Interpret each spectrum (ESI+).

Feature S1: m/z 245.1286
70.0658 100 C4H8N+ (loss of C10H9NO2)
71.0691 38
72.0814 3
84.0449 24 C4H6NO+ (loss of C10H11NO)
85.0653 3
86.0969 10 C5H12N+ (loss of C9H5NO2)
98.0604 11 C5H8NO+ (loss of C9H9NO)
99.0637 5
100.0761 6 C5H10NO+ (loss of C9H7NO)
102.0553 7 C4H8NO2+ (loss of C10H9N)
104.0578 2
114.0552 3
115.0392 3
116.0708 3
120.0810 53 C8H10N+ (loss of C6H7NO2)
121.0844 64
131.0488 2
132.0526 4
144.0655 31
154.0738 23 C7H10N2O2+•
155.0773 24
162.0760 12
172.1118 4 C12H14N+ (loss of C2H3NO2)
173.1155 18
182.1176 2
186.1486 2
218.1368 22
228.0654 3
Call: Likely cyclo(L-Phe-D-Pro), O=C1NC(Cc2ccccc2)C(=O)N2CCCC12 or a close isomer (C14H16N2O2, [M+H]+). Likely class: Carboxylic acids and derivatives. RT 8.7 min.
Structure candidates for C14H16N2O2 [M+H]+, most likely first: cyclo(L-Phe-D-Pro), O=C1NC(Cc2ccccc2)C(=O)N2CCCC12: 0.85 | something else: 0.15

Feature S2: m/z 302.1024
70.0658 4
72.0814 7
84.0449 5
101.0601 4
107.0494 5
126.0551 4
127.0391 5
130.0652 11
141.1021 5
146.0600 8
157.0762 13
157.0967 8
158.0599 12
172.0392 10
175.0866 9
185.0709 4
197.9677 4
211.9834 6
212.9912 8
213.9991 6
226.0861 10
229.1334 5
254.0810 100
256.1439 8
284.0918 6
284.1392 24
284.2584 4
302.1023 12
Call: Candidate ion formulas, none certain: C16H16NO5+ (score 0.93, explains 50%). Top candidate: [M+H]+ of C16H15NO5. If C16H16NO5+: assigned ions: 284.0918 C16H14NO4+, 254.0810 C15H12NO3+, 226.0861 C14H12NO2+, 172.0392 C10H6NO2+, 158.0599 C10H8NO+, 146.0600 C9H8NO+, 130.0652 C9H8N+, 127.0391 C6H7O3+, 126.0551 C6H8NO2+, 107.0494 C7H7O+, 101.0601 C5H9O2+, 84.0449 C4H6NO+, 72.0814 C4H10N+. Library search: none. RT 8.9 min.

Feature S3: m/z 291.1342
83.0497 2
84.0449 22 C4H6NO+
86.0969 4 C5H12N+
91.0546 3
120.0810 100 C8H10N+ (loss of C7H9NO4)
132.0807 2
139.0390 3
158.0598 3
162.0548 3
186.0913 14 C12H12NO+ (loss of C3H7NO3)
199.0867 3
231.0287 8
231.1127 39 C13H15N2O2+ (loss of C2H4O2)
245.0923 4
259.1075 28 C14H15N2O3+ (loss of CH4O)
273.0392 20
291.1334 4 C15H19N2O4+ (precursor)
Call: [M+H]+ of C15H18N2O4; a weak lead is COC(=O)CCC1NC(=O)C(Cc2ccccc2)NC1=O or something close to it. Likely class: Carboxylic acids and derivatives. RT 8.7 min.
Structure candidates for C15H18N2O4 [M+H]+, most likely first: COC(=O)CCC1NC(=O)C(Cc2ccccc2)NC1=O: 0.65 | something else: 0.35

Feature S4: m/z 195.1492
70.0658 11 C4H8N+ (loss of C7H11NO)
72.0814 16 C4H10N+ (loss of C7H9NO)
81.0705 12 C6H9+ (loss of C5H10N2O)
84.0450 100 C4H6NO+ (loss of C7H13N)
85.0289 13
85.0653 18 C5H9O+ (loss of C6H10N2)
86.0970 83 C5H12N+ (loss of C6H7NO)
91.0547 14 C7H7+ (loss of C4H12N2O)
93.0704 13 C7H9+ (loss of C4H10N2O)
95.0496 7 C6H7O+ (loss of C5H12N2)
95.0860 19 C7H11+ (loss of C4H8N2O)
105.0702 11 C8H9+ (loss of C3H10N2O)
107.0859 27 C8H11+ (loss of C3H8N2O)
109.0651 16 C7H9O+ (loss of C4H10N2)
109.1015 12 C8H13+ (loss of C3H6N2O)
119.0858 8 C9H11+ (loss of C2H8N2O)
123.0806 9 C8H11O+ (loss of C3H8N2)
125.0599 7
129.0659 9
133.1012 25 C10H13+ (loss of CH6N2O)
135.1169 19 C10H15+ (loss of CH4N2O)
137.0598 9
137.0961 9 C9H13O+ (loss of C2H6N2)
138.0630 14
151.0754 11
161.0961 13
169.1335 15 C9H17N2O+ (loss of C2H2)
179.1064 32
Call: Ion formula C11H19N2O+; adduct and structure open. A better scan would help confirm this. RT 8.9 min.

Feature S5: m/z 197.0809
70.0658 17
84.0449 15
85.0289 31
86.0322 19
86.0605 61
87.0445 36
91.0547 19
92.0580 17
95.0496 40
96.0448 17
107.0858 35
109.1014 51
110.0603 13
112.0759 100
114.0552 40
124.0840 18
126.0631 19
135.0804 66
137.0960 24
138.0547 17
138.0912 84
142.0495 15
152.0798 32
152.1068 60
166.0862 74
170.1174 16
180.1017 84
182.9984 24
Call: Small ions: 138.0547 C7H8NO2+, 137.0960 C9H13O+, 135.0804 C9H11O+, 109.1014 C8H13+, 107.0858 C8H11+, 95.0496 C6H7O+, 91.0547 C7H7+, 87.0445 C4H7O2+, 86.0605 C4H8NO+, 85.0289 C4H5O2+. Formula: undetermined. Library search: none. RT 8.8 min.

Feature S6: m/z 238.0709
84.0449 100 C4H6NO+ (loss of C7H6O4)
86.0970 23
96.0448 25 C5H6NO+ (loss of C6H6O4)
101.0601 23 C5H9O2+ (loss of C6H3NO3)
110.0605 23 C6H8NO+ (loss of C5H4O4)
114.0552 32 C5H8NO2+ (loss of C6H4O3)
126.0551 22 C6H8NO2+ (loss of C5H4O3)
130.0499 39 C5H8NO3+ (loss of C6H4O2)
136.0756 31 C8H10NO+ (loss of C3H2O4)
138.0549 26 C7H8NO2+ (loss of C4H4O3)
142.0498 29 C6H8NO3+ (loss of C5H4O2)
144.0546 26
148.0754 20 C9H10NO+ (loss of C2H2O4)
152.0702 24 C8H10NO2+ (loss of C3H2O3)
152.1069 41
162.0545 23 C9H8NO2+ (loss of C2H4O3)
162.0910 29
166.0867 25 C9H12NO2+ (loss of C2O3)
180.0742 63
180.1015 94
192.0325 29
194.0817 47 C10H12NO3+ (loss of CO2)
194.1183 53
198.1124 43
208.0676 19
208.0969 19
222.0752 39
222.1133 32
Call: Best ion formula, uncertain: C11H12NO5+. RT 8.8 min.

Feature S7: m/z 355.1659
70.0658 17 C4H8N+
81.0341 9 C5H5O+
86.0970 12 C5H12N+
120.0810 17 C8H10N+
130.0652 16 C9H8N+
139.0864 10 C7H11N2O+
148.0756 12 C9H10NO+
151.0754 5 C9H11O2+
158.0600 6 C10H8NO+ (loss of C10H15NO3)
167.0819 5 C8H11N2O2+ (loss of C12H12O2)
169.0883 8 C12H11N+•
173.0833 5 C11H11NO+•
174.0912 12 C11H12NO+ (loss of C9H11NO3)
180.1018 8 C10H14NO2+ (loss of C10H9NO2)
181.0611 14 C8H9N2O3+ (loss of C12H14O)
184.1120 9 C13H14N+ (loss of C7H9NO4)
192.0771 16
194.1174 16 C11H16NO2+ (loss of C9H7NO2)
211.1440 10
212.1277 8 C11H18NO3+ (loss of C9H5NO)
215.1304 42 C14H17NO+•
216.1382 16 C14H18NO+ (loss of C6H5NO3)
222.0917 5 C15H12NO+ (loss of C5H11NO3)
254.1175 30 C16H16NO2+ (loss of C4H7NO2)
282.1120 8 C17H16NO3+ (loss of C3H7NO)
319.1671 11
337.1531 31
355.1653 100 C20H23N2O4+ (precursor)
Call: Ion C20H23N2O4+, likely [M+H]+ of C20H22N2O4; structure open. A better scan would help confirm this. RT 8.7 min.
Structure candidates for C20H22N2O4 [M+H]+, most likely first: Asperorydine H, CNc1cccc2c1C(=O)C1C3C(O)=C(C(C)=O)C(=O)N3C(C)(C)C1C2: 0.46 | something else: 0.54

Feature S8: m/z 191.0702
79.0548 15 C6H7+ (loss of C5H4O3)
91.0547 45 C7H7+ (loss of C4H4O3)
93.0703 12 C7H9+ (loss of C4H2O3)
95.0496 18 C6H7O+ (loss of C5H4O2)
105.0702 37 C8H9+ (loss of C3H2O3)
109.0650 12 C7H9O+ (loss of C4H2O2)
119.0494 11 C8H7O+ (loss of C3H4O2)
119.0857 25 C9H11+ (loss of C2O3)
121.0650 13 C8H9O+ (loss of C3H2O2)
123.0805 11
133.0284 15 C8H5O2+ (loss of C3H6O)
133.0650 19 C9H9O+ (loss of C2H2O2)
133.1012 48
135.0805 10 C9H11O+ (loss of C2O2)
137.0598 12 C8H9O2+ (loss of C3H2O)
147.0447 16 C9H7O2+ (loss of C2H4O)
147.0634 30
147.0803 12 C10H11O+ (loss of CO2)
147.1168 17
148.0474 10
150.0309 14 C8H6O3+•
151.0391 14 C8H7O3+ (loss of C3H4)
165.0546 22 C9H9O3+ (loss of C2H2)
165.1025 11
175.0390 14 C10H7O3+ (loss of CH4)
175.0582 22
175.1116 13
178.0260 100
Call: Ion formula C11H11O3+; adduct and structure open. RT 8.8 min.

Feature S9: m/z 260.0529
70.0658 86 C4H8N+ (loss of C7H3NaO5)
86.0969 15
91.0547 18 C7H7+ (loss of C4H4NNaO5)
98.0604 29 C5H8NO+ (loss of C6H3NaO4)
107.0494 40 C7H7O+ (loss of C4H4NNaO4)
113.0712 7
119.0493 12 C8H7O+ (loss of C3H4NNaO4)
120.0809 77 C8H10N+ (loss of C3HNaO5)
130.0652 6 C9H8N+ (loss of C2H3NaO5)
132.1019 6
136.0757 100 C8H10NO+ (loss of C3HNaO4)
147.0440 7 C9H7O2+ (loss of C2H4NNaO3)
151.0390 8 C8H7O3+ (loss of C3H4NNaO2)
154.0739 10
155.0813 12
157.0760 8
162.0548 8 C9H8NO2+ (loss of C2H3NaO3)
169.0761 8
187.1230 10
191.0695 5
197.1285 9
201.1315 12
215.0842 21
215.1177 38
233.1289 8
243.0764 5
243.1126 21
244.0967 38
Call: Best ion formula, uncertain: C11H11NNaO5+. Another ion of the same compound would help confirm this. RT 8.7 min.

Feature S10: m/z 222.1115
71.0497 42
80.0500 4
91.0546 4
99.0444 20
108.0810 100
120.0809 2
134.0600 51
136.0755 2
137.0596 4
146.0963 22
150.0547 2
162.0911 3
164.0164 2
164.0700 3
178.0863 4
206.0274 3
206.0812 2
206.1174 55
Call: Small ions: 146.0963 C10H12N+, 134.0600 C8H8NO+, 108.0810 C7H10N+, 99.0444 C5H7O2+, 71.0497 C4H7O+. Formula: undetermined. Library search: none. RT 8.9 min.

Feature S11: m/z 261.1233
70.0658 35 C4H8N+ (loss of C10H9NO3)
72.0814 54 C4H10N+ (loss of C10H7NO3)
84.0813 41 C5H10N+ (loss of C9H7NO3)
86.0969 20 C5H12N+ (loss of C9H5NO3)
91.0547 36 C7H7+ (loss of C7H10N2O3)
102.0553 32 C4H8NO2+ (loss of C10H9NO)
105.0703 20 C8H9+ (loss of C6H8N2O3)
107.0495 34 C7H7O+ (loss of C7H10N2O2)
116.0708 34 C5H10NO2+ (loss of C9H7NO)
119.0494 30 C8H7O+ (loss of C6H10N2O2)
120.0810 53 C8H10N+ (loss of C6H7NO3)
126.0915 23 C7H12NO+ (loss of C7H5NO2)
136.0506 46
136.0757 91 C8H10NO+ (loss of C6H7NO2)
142.0863 35 C7H12NO2+ (loss of C7H5NO)
145.0647 32 C10H9O+ (loss of C4H8N2O2)
146.0600 27 C9H8NO+ (loss of C5H9NO2)
148.1120 22 C10H14N+ (loss of C4H3NO3)
149.0743 22
164.0454 46
185.0460 30
199.0609 28
199.0978 32
201.0543 41 C12H9O3+ (loss of C2H8N2)
217.1087 100
235.1443 26
245.0667 49
245.0923 22 C13H13N2O3+ (loss of CH4)
Call: Best ion formula, uncertain: C14H17N2O3+. RT 8.9 min.
Structure candidates for C14H16N2O3 [M+H]+, most likely first: cyclo(tyrosyl-prolyl), O=C1NC(Cc2ccc(O)cc2)C(=O)N2CCCC12: 0.25 | something else: 0.75

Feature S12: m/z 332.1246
70.0658 7 C4H8N+
81.0341 8 C5H5O+
84.0450 49 C4H6NO+
86.0969 8 C5H12N+
88.0399 7 C3H6NO2+
97.0288 8 C5H5O2+
102.0554 6 C4H8NO2+
125.0235 54 C6H5O3+
130.0652 86 C9H8N+
132.0444 11 C8H6NO+
134.0601 9 C8H8NO+ (loss of C8H10N2O4)
137.0598 7 C8H9O2+ (loss of C8H9N3O3)
144.0656 13 C6H10NO3+ (loss of C10H8N2O2)
146.0601 36 C9H8NO+ (loss of C7H10N2O4)
149.0742 6
150.0914 6 C9H12NO+ (loss of C7H6N2O4)
153.0657 8 C7H9N2O2+ (loss of C9H9NO3)
157.0760 22 C10H9N2+ (loss of C6H9NO5)
158.0600 68 C10H8NO+ (loss of C6H10N2O4)
167.0703 22 C9H11O3+ (loss of C7H7N3O2)
169.0609 10 C7H9N2O3+ (loss of C9H9NO2)
175.0867 100 C10H11N2O+ (loss of C6H7NO4)
181.0608 51 C8H9N2O3+ (loss of C8H9NO2)
191.0701 11 C11H11O3+ (loss of C5H7N3O2)
203.0822 6 C11H11N2O2+ (loss of C5H7NO3)
221.0921 42 C11H13N2O3+ (loss of C5H5NO2)
286.1191 20 C15H16N3O3+ (loss of CH2O2)
314.1025 14
Call: Ion C16H18N3O5+, likely [M+H]+ of C16H17N3O5; structure open. A better scan would help confirm this. RT 8.7 min.

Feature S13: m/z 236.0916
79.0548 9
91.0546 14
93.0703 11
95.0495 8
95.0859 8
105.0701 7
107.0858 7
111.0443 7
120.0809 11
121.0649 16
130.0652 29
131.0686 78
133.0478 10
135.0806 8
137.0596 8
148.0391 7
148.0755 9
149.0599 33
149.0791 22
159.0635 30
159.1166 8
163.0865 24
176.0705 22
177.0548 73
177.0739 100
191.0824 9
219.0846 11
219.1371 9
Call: Ion formula C12H14NO4+; adduct and structure open. Another ion of the same compound would help confirm this. Much of the strong signal is not assigned to this ion. RT 8.8 min.

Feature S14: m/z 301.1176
70.0668 36
81.0350 20
84.0459 22
86.0979 41
95.0496 30 C6H7O+
106.0291 22 C6H4NO+ (loss of C10H13NO3)
108.0209 28 C6H4O2+•
109.0287 32 C6H5O2+ (loss of C10H12N2O2)
110.0603 45 C6H8NO+ (loss of C10H9NO3)
116.0708 60 C5H10NO2+ (loss of C11H7NO2)
125.0235 68 C6H5O3+ (loss of C10H12N2O)
130.0652 51 C9H8N+ (loss of C7H9NO4)
132.0808 21 C9H10N+ (loss of C7H7NO4)
138.0549 70 C7H8NO2+ (loss of C9H9NO2)
142.0499 24 C6H8NO3+ (loss of C10H9NO)
146.0601 21 C9H8NO+ (loss of C7H9NO3)
158.0601 100 C10H8NO+ (loss of C6H9NO3)
158.1176 21
160.0757 76 C10H10NO+ (loss of C6H7NO3)
169.0608 64 C7H9N2O3+ (loss of C9H8O)
172.0062 51
173.0097 52
201.0659 89 C11H9N2O2+ (loss of C5H8O2)
237.1218 21
255.1317 32
265.0964 34
283.1038 96
301.1148 31
Call: Ion C16H17N2O4+, likely [M+H]+ of C16H16N2O4; structure open. A better scan would help confirm this. RT 8.8 min.
Structure candidates for C16H16N2O4 [M+H]+, most likely first: C=CC1=C(C)C(=CC2=NC(=O)C(CCC(=O)O)=C2C)NC1=O: 0.12 | something else: 0.88

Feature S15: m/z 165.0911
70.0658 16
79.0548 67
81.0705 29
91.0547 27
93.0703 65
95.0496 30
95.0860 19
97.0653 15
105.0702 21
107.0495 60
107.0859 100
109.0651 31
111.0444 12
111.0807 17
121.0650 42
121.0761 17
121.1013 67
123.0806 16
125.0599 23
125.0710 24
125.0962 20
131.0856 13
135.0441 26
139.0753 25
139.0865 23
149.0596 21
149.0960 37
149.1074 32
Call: Precursor loses C2H2O to 123.0806, CO2 to 121.1013, C2H4O2 to 105.0702. Small ions: 149.0960 C10H13O+, 131.0856 C10H11+, 125.0962 C8H13O+, 125.0710 C6H9N2O+, 125.0599 C7H9O2+, 123.0806 C8H11O+, 121.1013 C9H13+, 121.0761 C7H9N2+, 121.0650 C8H9O+, 111.0807 C7H11O+, 111.0444 C6H7O2+, 109.0651 C7H9O+, 107.0859 C8H11+, 107.0495 C7H7O+, 105.0702 C8H9+, 97.0653 C6H9O+, 95.0860 C7H11+, 95.0496 C6H7O+, 93.0703 C7H9+, 91.0547 C7H7+, 81.0705 C6H9+, 79.0548 C6H7+. Formula: undetermined. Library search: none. RT 8.7 min.

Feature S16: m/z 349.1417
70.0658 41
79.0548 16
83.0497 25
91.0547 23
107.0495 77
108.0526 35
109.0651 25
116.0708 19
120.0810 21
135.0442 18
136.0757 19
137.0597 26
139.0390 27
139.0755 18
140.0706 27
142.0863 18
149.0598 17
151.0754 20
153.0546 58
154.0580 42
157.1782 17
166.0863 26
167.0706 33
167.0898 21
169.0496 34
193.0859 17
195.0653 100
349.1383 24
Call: Small ions: 169.0496 C8H9O4+, 167.0706 C9H11O3+, 153.0546 C8H9O3+, 142.0863 C7H12NO2+, 140.0706 C7H10NO2+, 139.0755 C8H11O2+, 139.0390 C7H7O3+, 136.0757 C8H10NO+, 120.0810 C8H10N+, 116.0708 C5H10NO2+, 109.0651 C7H9O+, 107.0495 C7H7O+, 91.0547 C7H7+, 83.0497 C5H7O+. Candidate ion formulas, none certain: C14H25N2O6S+ (score 0.08, explains 85%). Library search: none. RT 8.9 min.

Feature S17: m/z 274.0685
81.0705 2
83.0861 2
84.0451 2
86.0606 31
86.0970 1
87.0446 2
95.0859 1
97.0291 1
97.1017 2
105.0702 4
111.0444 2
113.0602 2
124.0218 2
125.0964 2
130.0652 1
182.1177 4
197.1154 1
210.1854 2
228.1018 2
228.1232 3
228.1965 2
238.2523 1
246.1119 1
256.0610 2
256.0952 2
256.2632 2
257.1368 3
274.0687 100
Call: Candidate ion formulas, none certain: C7H17NO8P+ (score 0.67, explains 44%); C10H16N3O2S2+ (score 0.26, explains 57%). Top candidate: [M+H]+ of C7H16NO8P. If C7H17NO8P+: assigned ions: 113.0602 C6H9O2+, 111.0444 C6H7O2+, 97.1017 C7H13+, 97.0291 C5H5O2+, 95.0859 C7H11+, 87.0446 C4H7O2+, 86.0970 C5H12N+, 86.0606 C4H8NO+, 84.0451 C4H6NO+, 83.0861 C6H11+, 81.0705 C6H9+. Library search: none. RT 8.8 min.

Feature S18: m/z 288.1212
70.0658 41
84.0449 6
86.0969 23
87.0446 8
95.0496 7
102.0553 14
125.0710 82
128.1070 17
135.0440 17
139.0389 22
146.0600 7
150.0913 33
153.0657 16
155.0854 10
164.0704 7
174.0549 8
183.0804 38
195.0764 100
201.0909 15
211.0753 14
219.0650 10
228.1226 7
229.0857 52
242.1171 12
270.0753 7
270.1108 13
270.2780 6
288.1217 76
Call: Precursor loses H2O to 270.1108, CH2O2 to 242.1171. Small ions: 155.0854 C12H11+, 153.0657 C7H9N2O2+, 150.0913 C9H12NO+, 146.0600 C9H8NO+, 139.0389 C7H7O3+, 128.1070 C7H14NO+, 125.0710 C6H9N2O+, 102.0553 C4H8NO2+, 95.0496 C6H7O+, 87.0446 C4H7O2+, 86.0969 C5H12N+, 84.0449 C4H6NO+. Formula: undetermined. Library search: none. RT 8.8 min.

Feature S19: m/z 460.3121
70.0659 7
72.0815 2
73.0655 56 C4H9O+ from *CCOCC
79.0548 2
81.0341 2
81.0704 3
83.0498 3
84.0450 4
84.0813 4
86.0970 5
87.0446 10 C4H7O2+
89.0603 100 C4H9O2+
91.0547 3
94.0658 3
95.0496 3
99.0444 3
107.0705 2
116.0707 2
117.0913 75 C6H13O2+ from *CCOCCOCC
120.0810 3
130.0652 5
133.0860 48 C6H13O3+
139.0390 4
161.1173 18 C8H17O3+ from *CCOCCOCCOCC
166.0864 3
177.1123 12 C8H17O4+
188.0710 2
443.2850 5 C20H43O10+ (loss of NH3)
Call: [M+NH4]+ of C20H42O10, probably PEG-10EO, CCOCCOCCOCCOCCOCCOCCOCCOCCOCCO. RT 8.8 min.
Structure candidates for C20H42O10 [M+NH4]+, most likely first: PEG-10EO, CCOCCOCCOCCOCCOCCOCCOCCOCCOCCO: 0.72 | something else: 0.28

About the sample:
Organism listed for the study: Streptomyces
MS platform: Q Exactive
Sample: genotype: wild type; extract: methanol
Project: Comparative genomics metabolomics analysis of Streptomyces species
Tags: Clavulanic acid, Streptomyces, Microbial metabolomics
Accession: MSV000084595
